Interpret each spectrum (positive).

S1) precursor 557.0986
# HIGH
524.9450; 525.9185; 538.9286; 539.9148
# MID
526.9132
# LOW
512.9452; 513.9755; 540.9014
Reads as inorganic or metal-containing ion. tR 8.4 min.

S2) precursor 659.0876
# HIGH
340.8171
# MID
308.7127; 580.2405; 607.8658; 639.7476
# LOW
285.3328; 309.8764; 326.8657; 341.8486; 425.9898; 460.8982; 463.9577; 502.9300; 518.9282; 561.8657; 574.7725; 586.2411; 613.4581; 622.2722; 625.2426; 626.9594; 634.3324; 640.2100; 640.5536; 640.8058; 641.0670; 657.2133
Reads as inorganic or metal-containing ion. tR 5.9 min.

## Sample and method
Organism or sample type: Fungi
Mass spectrometer: amaZon X
Preparation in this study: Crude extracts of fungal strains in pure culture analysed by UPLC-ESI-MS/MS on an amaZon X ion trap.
Sample: material: crude extract of pure fungal culture; method: UPLC-ESI-MS/MS, amaZon X; setting: root endosphere isolate
Study: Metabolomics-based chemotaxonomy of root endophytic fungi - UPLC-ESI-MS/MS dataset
